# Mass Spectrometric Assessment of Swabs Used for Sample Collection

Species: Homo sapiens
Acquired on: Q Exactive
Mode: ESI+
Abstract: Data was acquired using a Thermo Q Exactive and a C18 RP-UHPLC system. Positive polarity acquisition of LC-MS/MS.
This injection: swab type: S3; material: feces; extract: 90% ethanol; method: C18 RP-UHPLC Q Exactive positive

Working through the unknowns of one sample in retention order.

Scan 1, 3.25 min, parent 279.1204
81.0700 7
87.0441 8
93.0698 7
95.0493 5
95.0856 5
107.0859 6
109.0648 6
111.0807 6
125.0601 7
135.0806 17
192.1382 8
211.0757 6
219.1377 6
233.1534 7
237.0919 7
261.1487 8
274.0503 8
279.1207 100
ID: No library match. Formula: undetermined. Low-mass fragments fit 135.0806 C9H11O+, 125.0601 C7H9O2+, 111.0807 C7H11O+, 109.0648 C7H9O+, 107.0859 C8H11+, 95.0856 C7H11+, 95.0493 C6H7O+, 93.0698 C7H9+, 87.0441 C4H7O2+, 81.0700 C6H9+.

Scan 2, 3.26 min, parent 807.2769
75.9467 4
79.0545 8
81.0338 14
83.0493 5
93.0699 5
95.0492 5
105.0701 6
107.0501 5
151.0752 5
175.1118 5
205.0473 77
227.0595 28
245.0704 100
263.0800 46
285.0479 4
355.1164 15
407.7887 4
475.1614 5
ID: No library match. Formula: undetermined. Low-mass fragments fit 105.0701 C8H9+, 95.0492 C6H7O+, 93.0699 C7H9+, 83.0493 C5H7O+, 81.0338 C5H5O+, 79.0545 C6H7+.

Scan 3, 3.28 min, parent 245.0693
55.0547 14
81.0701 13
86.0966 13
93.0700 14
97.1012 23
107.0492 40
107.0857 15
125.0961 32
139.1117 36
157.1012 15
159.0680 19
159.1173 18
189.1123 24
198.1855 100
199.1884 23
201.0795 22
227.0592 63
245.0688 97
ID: Likely metal adduct ion. A better scan would help confirm this.

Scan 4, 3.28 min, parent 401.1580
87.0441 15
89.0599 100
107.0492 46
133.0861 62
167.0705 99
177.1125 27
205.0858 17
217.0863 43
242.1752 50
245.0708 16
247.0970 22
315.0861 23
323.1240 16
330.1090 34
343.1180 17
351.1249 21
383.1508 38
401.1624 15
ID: Likely calcium adduct ion: CaC16H29N2O7+.

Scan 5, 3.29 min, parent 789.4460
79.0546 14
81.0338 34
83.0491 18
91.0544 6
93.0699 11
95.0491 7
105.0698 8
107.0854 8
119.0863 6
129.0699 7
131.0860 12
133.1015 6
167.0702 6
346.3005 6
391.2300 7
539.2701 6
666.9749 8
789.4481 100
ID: [M+Na]+ of C34H70O18, probably HO-PEG17-OH, OCCOCCOCCOCCOCCOCCOCCOCCOCCOCCOCCOCCOCCOCCOCCOCCOCCO. This ion alone may not settle the call.
Fragment ions: m/z 789.4481 C34H70NaO18+ (precursor); m/z 539.2701 C22H44NaO13+; m/z 391.2300 C17H36NaO8+; m/z 167.0702 C9H11O3+; m/z 133.1015 C10H13+; m/z 131.0860 C10H11+; m/z 129.0699 C10H9+; m/z 119.0863 C9H11+; m/z 107.0854 C8H11+; m/z 105.0698 C8H9+; m/z 95.0491 C6H7O+; m/z 93.0699 C7H9+; m/z 91.0544 C7H7+; m/z 83.0491 C5H7O+; m/z 81.0338 C5H5O+; m/z 79.0546 C6H7+

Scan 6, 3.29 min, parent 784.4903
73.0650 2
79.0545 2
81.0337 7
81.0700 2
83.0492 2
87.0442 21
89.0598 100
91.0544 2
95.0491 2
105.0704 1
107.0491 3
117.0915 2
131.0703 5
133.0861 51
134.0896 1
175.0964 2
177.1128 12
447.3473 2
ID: [M+NH4]+ of C34H70O18, probably HO-PEG17-OH, OCCOCCOCCOCCOCCOCCOCCOCCOCCOCCOCCOCCOCCOCCOCCOCCOCCO. Likely class: Organooxygen compounds.
Structure candidates for C34H70O18 [M+NH4]+, most likely first: HO-PEG17-OH, OCCOCCOCCOCCOCCOCCOCCOCCOCCOCCOCCOCCOCCOCCOCCOCCOCCO: 86%; none of these: 14%
Fragment ions: m/z 177.1128 C8H17O4+ from *CCOCCOCCOCCO; m/z 133.0861 C6H13O3+ from *CCOCCOCCO; m/z 131.0703 C6H11O3+; m/z 89.0598 C4H9O2+ from *CCOCCO; m/z 87.0442 C4H7O2+; m/z 81.0337 C5H5O+

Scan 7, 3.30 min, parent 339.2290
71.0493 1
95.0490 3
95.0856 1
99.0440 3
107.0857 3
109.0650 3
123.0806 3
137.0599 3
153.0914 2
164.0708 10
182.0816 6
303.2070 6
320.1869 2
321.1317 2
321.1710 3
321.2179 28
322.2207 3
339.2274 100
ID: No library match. Tentative formulas, best first: C18H31N2O4+ (83% of fragment height). Top candidate: [M+H]+ of C18H30N2O4. If C18H31N2O4+: assigned ions: 321.2179 C18H29N2O3+, 303.2070 C18H27N2O2+, 182.0816 C9H12NO3+, 164.0708 C9H10NO2+, 153.0914 C9H13O2+, 137.0599 C8H9O2+, 123.0806 C8H11O+, 109.0650 C7H9O+, 107.0857 C8H11+, 99.0440 C5H7O2+, 95.0856 C7H11+, 95.0490 C6H7O+, 71.0493 C4H7O+. Mass differences fit H2O to 321.2179.

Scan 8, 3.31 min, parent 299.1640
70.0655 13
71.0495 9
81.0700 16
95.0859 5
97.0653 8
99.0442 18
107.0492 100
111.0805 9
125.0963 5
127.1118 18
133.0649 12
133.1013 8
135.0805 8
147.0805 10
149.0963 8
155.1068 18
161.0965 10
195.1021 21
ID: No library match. Formula: undetermined. Low-mass fragments fit 155.1068 C9H15O2+, 149.0963 C10H13O+, 135.0805 C9H11O+, 133.1013 C10H13+, 127.1118 C8H15O+, 111.0805 C7H11O+, 107.0492 C7H7O+, 99.0442 C5H7O2+, 97.0653 C6H9O+, 95.0859 C7H11+, 81.0700 C6H9+, 71.0495 C4H7O+, 70.0655 C4H8N+.

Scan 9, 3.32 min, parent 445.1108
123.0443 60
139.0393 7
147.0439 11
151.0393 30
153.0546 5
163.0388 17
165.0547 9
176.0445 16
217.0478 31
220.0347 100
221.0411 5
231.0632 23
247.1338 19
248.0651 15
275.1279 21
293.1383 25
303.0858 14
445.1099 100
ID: C20H22NaO10+; most likely C20H22O10 as [M+Na]+. No structure assigned.
Fragment ions: m/z 445.1099 C20H22NaO10+ (precursor); m/z 293.1383 C16H21O5+; m/z 275.1279 C16H19O4+; m/z 248.0651 C11H13NaO5+•; m/z 247.1338 C15H19O3+; m/z 231.0632 C11H12NaO4+; m/z 220.0347 C9H9NaO5+•; m/z 217.0478 C10H10NaO4+; m/z 176.0445 C8H9NaO3+•; m/z 165.0547 C9H9O3+; m/z 163.0388 C9H7O3+; m/z 153.0546 C8H9O3+; m/z 151.0393 C8H7O3+; m/z 147.0439 C9H7O2+; m/z 139.0393 C7H7O3+; m/z 123.0443 C7H7O2+

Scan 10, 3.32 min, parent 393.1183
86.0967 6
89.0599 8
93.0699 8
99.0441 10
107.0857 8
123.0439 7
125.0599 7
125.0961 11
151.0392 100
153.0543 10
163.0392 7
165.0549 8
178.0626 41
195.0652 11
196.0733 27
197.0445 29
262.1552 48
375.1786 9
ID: C19H21O9+; most likely C19H20O9 as [M+H]+. No structure assigned.
Structure candidates for C19H20O9 [M+H]+, most likely first: COc1cc(C(=O)C(CO)Oc2c(OC)cc(C(=O)O)cc2OC)ccc1O (in silico): 18%; none of these: 82%
Fragment ions: m/z 197.0445 C9H9O5+; m/z 196.0733 C10H12O4+•; m/z 195.0652 C10H11O4+; m/z 178.0626 C10H10O3+•; m/z 165.0549 C9H9O3+; m/z 163.0392 C9H7O3+; m/z 153.0543 C8H9O3+; m/z 151.0392 C8H7O3+; m/z 125.0599 C7H9O2+; m/z 123.0439 C7H7O2+; m/z 107.0857 C8H11+; m/z 99.0441 C5H7O2+; m/z 93.0699 C7H9+; m/z 89.0599 C4H9O2+

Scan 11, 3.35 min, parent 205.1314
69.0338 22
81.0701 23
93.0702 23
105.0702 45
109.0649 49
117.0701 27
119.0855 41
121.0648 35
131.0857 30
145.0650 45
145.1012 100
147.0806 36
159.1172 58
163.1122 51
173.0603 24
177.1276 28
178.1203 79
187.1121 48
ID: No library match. Formula: undetermined. Mass differences fit HCN to 178.1203. Low-mass fragments fit 109.0649 C7H9O+, 93.0702 C7H9+, 81.0701 C6H9+, 69.0338 C4H5O+.

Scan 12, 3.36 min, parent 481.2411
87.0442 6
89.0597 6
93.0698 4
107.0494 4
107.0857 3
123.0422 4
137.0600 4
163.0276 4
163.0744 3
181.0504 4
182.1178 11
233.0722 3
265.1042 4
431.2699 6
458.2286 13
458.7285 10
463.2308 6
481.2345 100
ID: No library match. Formula: undetermined. Mass differences fit H2O to 463.2308. Low-mass fragments fit 107.0857 C8H11+, 107.0494 C7H7O+, 93.0698 C7H9+, 89.0597 C4H9O2+, 87.0442 C4H7O2+. Possible markers: 89.0597 (polyethylene glycol unit).

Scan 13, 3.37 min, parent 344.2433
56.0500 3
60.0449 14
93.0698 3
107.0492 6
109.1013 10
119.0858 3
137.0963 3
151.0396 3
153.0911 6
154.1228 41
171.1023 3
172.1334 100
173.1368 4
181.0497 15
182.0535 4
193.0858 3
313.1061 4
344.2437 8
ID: Tentative composition C18H34NO5+. This ion alone may not settle the call.
Fragment ions: m/z 344.2437 C18H34NO5+ (precursor); m/z 181.0497 C9H9O4+; m/z 172.1334 C9H18NO2+; m/z 154.1228 C9H16NO+; m/z 153.0911 C9H13O2+; m/z 109.1013 C8H13+; m/z 107.0492 C7H7O+; m/z 60.0449 C2H6NO+

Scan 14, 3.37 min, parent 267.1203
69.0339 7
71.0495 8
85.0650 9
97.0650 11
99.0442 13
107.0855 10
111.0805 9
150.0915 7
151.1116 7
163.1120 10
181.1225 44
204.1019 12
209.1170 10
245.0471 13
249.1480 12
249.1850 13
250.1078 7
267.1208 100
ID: C12H20NaO5+; most likely C12H20O5 as [M+Na]+. No structure assigned. A better scan would help confirm this.
Fragment ions: m/z 267.1208 C12H20NaO5+ (precursor); m/z 209.1170 C12H17O3+; m/z 181.1225 C11H17O2+; m/z 163.1120 C11H15O+; m/z 151.1116 C10H15O+; m/z 111.0805 C7H11O+; m/z 107.0855 C8H11+; m/z 99.0442 C5H7O2+; m/z 97.0650 C6H9O+; m/z 85.0650 C5H9O+; m/z 71.0495 C4H7O+; m/z 69.0339 C4H5O+

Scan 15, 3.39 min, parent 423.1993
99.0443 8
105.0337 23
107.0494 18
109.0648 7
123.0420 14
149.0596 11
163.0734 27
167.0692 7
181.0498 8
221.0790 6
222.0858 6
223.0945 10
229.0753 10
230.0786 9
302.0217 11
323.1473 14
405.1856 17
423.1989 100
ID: Tentative composition C20H32NaO8+. A better scan would help confirm this.
Fragment ions: m/z 423.1989 C20H32NaO8+ (precursor); m/z 323.1473 C15H24NaO6+; m/z 230.0786 C10H14O6+•; m/z 223.0945 C10H16NaO4+; m/z 221.0790 C10H14NaO4+; m/z 181.0498 C9H9O4+; m/z 163.0734 C8H12NaO2+; m/z 149.0596 C9H9O2+; m/z 123.0420 C5H8NaO2+; m/z 109.0648 C7H9O+; m/z 107.0494 C7H7O+; m/z 105.0337 C7H5O+; m/z 99.0443 C5H7O2+

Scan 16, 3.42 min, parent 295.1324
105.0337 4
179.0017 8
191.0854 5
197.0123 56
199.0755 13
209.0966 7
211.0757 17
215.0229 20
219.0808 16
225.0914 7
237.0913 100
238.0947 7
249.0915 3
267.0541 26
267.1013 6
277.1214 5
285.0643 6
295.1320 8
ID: C19H19O3+; most likely C19H18O3 as [M+H]+. No structure assigned.
Structure candidates for C19H18O3 [M+H]+, most likely first: O=C1C=CCCc2ccc(O)c(c2)-c2cc(ccc2O)CC1: 14%; O=C1C=CCCCc2ccc(O)c(c2)-c2cc(ccc2O)C1: 8%; O=C1C=CCc2ccc(O)c(c2)-c2cc(ccc2O)CCC1: 3%; none of these: 75%
Fragment ions: m/z 295.1320 C19H19O3+ (precursor); m/z 277.1214 C19H17O2+; m/z 267.1013 C17H15O3+; m/z 237.0913 C16H13O2+; m/z 225.0914 C15H13O2+; m/z 219.0808 C16H11O+; m/z 211.0757 C14H11O2+; m/z 209.0966 C15H13O+; m/z 199.0755 C13H11O2+; m/z 191.0854 C15H11+; m/z 105.0337 C7H5O+

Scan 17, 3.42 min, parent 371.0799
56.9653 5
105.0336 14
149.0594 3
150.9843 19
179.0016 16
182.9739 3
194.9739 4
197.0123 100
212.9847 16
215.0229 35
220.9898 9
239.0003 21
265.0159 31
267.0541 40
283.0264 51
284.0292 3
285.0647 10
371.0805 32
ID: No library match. Tentative formulas, best first: C16H19O8S+ (88% of fragment height).

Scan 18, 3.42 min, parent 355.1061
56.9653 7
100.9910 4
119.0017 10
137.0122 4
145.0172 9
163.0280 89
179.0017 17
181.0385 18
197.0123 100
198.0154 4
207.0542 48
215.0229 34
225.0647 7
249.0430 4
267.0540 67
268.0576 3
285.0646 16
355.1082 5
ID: Likely metal adduct ion.

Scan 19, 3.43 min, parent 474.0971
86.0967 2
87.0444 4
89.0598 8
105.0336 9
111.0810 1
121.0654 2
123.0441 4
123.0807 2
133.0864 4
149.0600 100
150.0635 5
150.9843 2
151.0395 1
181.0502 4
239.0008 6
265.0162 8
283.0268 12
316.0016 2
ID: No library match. Tentative formulas, best first: C21H20N3O8S+ (100% of fragment height). Low-mass fragments fit 89.0598 C4H9O2+.

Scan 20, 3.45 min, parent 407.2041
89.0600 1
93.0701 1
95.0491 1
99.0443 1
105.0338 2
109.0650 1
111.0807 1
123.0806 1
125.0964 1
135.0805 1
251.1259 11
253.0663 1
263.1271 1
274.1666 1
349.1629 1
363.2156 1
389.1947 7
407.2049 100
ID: Tentative composition C20H32NaO7+.
Fragment ions: m/z 407.2049 C20H32NaO7+ (precursor); m/z 389.1947 C20H30NaO6+; m/z 363.2156 C19H32NaO5+; m/z 349.1629 C17H26NaO6+; m/z 263.1271 C15H19O4+; m/z 251.1259 C12H20NaO4+; m/z 135.0805 C9H11O+; m/z 123.0806 C8H11O+; m/z 111.0807 C7H11O+; m/z 109.0650 C7H9O+; m/z 105.0338 C7H5O+; m/z 99.0443 C5H7O2+; m/z 95.0491 C6H7O+; m/z 93.0701 C7H9+; m/z 89.0600 C4H9O2+

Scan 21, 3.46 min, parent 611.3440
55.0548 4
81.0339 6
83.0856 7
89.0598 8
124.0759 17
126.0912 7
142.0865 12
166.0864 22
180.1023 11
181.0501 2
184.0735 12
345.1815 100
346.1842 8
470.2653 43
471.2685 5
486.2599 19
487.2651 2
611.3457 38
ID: C33H47N4O7+; most likely C33H46N4O7 as [M+H]+. No structure assigned. Likely class: Tetrapyrroles and derivatives.
Structure candidates for C33H46N4O7 [M+H]+, most likely first: CCC1C(C=C2NC(Cc3[nH]c(CC4NC(=O)C(C(C)O)=C4C)c(C)c3CCC(=O)O)=C(CCC(=O)O)C2C)NC(=O)C1C: 9%; CCC1C(CC2=NC(Cc3[nH]c(CC4NC(=O)C(CCO)=C4C)c(C)c3CCC(=O)O)C(CCC(=O)O)=C2C)NC(=O)C1C (in silico): 7%; CCC1=C(C)C(Cc2[nH]c(Cc3[nH]c(CC4NC(=O)C(C)C4CCO)c(C)c3CCC(=O)O)c(CCC(=O)O)c2C)NC1=O (in silico): 4%; none of these: 80%
Fragment ions: m/z 611.3457 C33H47N4O7+ (precursor); m/z 486.2599 C26H36N3O6+; m/z 470.2653 C26H36N3O5+; m/z 345.1815 C19H25N2O4+; m/z 184.0735 C9H12O4+•; m/z 180.1023 C10H14NO2+; m/z 166.0864 C9H12NO2+; m/z 142.0865 C7H12NO2+; m/z 126.0912 C7H12NO+; m/z 124.0759 C7H10NO+; m/z 83.0856 C6H11+; m/z 81.0339 C5H5O+

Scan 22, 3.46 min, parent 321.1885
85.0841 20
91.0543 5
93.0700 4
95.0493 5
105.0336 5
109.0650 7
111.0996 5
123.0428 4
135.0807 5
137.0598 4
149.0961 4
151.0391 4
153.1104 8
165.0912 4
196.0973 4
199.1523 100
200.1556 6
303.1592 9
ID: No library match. Formula: undetermined. Low-mass fragments fit 109.0650 C7H9O+, 91.0543 C7H7+.

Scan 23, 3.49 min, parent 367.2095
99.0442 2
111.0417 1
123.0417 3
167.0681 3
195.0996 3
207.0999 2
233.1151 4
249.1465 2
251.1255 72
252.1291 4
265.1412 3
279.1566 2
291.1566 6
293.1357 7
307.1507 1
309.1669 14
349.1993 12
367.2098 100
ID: C18H32NaO6+; most likely C18H32O6 as [M+Na]+. No structure assigned.
Fragment ions: m/z 367.2098 C18H32NaO6+ (precursor); m/z 349.1993 C18H30NaO5+; m/z 309.1669 C15H26NaO5+; m/z 293.1357 C14H22NaO5+; m/z 291.1566 C15H24NaO4+; m/z 265.1412 C13H22NaO4+; m/z 251.1255 C12H20NaO4+; m/z 233.1151 C12H18NaO3+; m/z 195.0996 C9H16NaO3+

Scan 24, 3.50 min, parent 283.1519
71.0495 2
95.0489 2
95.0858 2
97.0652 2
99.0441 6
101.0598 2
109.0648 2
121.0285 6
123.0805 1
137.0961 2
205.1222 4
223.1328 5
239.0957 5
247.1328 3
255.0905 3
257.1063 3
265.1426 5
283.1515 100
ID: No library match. Tentative formulas, best first: C13H24NaO5+ (74% of fragment height). Mass differences fit H2O to 265.1426. Low-mass fragments fit 101.0598 C5H9O2+, 99.0441 C5H7O2+, 97.0652 C6H9O+, 95.0858 C7H11+, 71.0495 C4H7O+.

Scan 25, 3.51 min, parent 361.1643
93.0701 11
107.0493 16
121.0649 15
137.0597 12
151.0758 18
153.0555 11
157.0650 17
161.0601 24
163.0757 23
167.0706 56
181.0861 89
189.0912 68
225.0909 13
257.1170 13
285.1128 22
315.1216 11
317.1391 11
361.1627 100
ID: Possibly a dimer of the ion at 181.0861. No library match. Tentative formulas, best first: C20H25O6+ (100% of fragment height). If C20H25O6+: fragment formulas: 317.1391 C18H21O5+, 315.1216 C18H19O5+, 285.1128 C17H17O4+, 257.1170 C16H17O3+, 225.0909 C15H13O2+, 189.0912 C12H13O2+, 181.0861 C10H13O3+, 167.0706 C9H11O3+, 163.0757 C10H11O2+, 161.0601 C10H9O2+, 157.0650 C11H9O+, 153.0555 C8H9O3+, 151.0758 C9H11O2+, 137.0597 C8H9O2+, 121.0649 C8H9O+, 107.0493 C7H7O+, 93.0701 C7H9+.
